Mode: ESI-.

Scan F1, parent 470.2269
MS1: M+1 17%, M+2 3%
strong (>30%): 470.2234 [C20H32N5O8- (precursor)] 181.0972 [C9H13N2O2-] 129.0662 [C5H9N2O2-] 242.1498 [C11H20N3O3-] 225.0871 [C10H13N2O4-]
medium (5-30%): 109.0163 [C5H3NO2-•] 224.1394 [C11H18N3O2-] 114.0553 [C5H8NO2-] 87.0559 [C3H7N2O-] 355.1613 452.2136 [C20H30N5O7- (loss of H2O)] 227.0657 [C9H11N2O5-] 322.1387 [C15H20N3O5- (loss of C5H12N2O3)] 96.0082 [C4H2NO2-] 82.0292 [C4H4NO-]
weak (<5%): 153.1024 [C8H13N2O-] 278.1494 [C14H20N3O3- (loss of C6H12N2O5)] 98.0469
Call: Ion formula probably C20H32N5O8-. tR 280 s. Energy setting: 35.
Chance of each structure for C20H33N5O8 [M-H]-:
CC(=O)NC(C)C(=O)NC(CC(=O)O)C(=O)NC(CCCCN)C(=O)N1CCCC1C(=O)O: 29%
none of these: 71%

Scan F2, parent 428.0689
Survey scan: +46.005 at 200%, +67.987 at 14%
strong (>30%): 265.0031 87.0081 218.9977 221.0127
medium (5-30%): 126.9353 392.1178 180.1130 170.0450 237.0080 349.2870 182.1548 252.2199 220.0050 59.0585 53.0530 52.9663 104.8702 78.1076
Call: Candidate ion formulas, none certain: C19H20Cl2NO6-, score 0.10. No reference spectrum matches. tR 271 s. Energy setting: 35.

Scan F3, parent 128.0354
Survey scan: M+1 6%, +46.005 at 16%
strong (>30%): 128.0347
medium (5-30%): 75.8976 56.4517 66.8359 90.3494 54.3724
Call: Composition C5H6NO3-; not identified further. Another ion of the same compound would help confirm this. tR 280 s. Energy setting: 35.

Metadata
Organism or sample type: Homo sapiens
MS platform: Thermo Fusion Tribrid Orbitrap
This injection: treatment: none (non-IBD control); clinical group: non-IBD control; material: colon biopsy; factor: Control; chromatography: Reversed phase; ACQUITY UPLC CSH C18 (100 x 1 mm, 1.7 um); sample source: Biopsy
Project: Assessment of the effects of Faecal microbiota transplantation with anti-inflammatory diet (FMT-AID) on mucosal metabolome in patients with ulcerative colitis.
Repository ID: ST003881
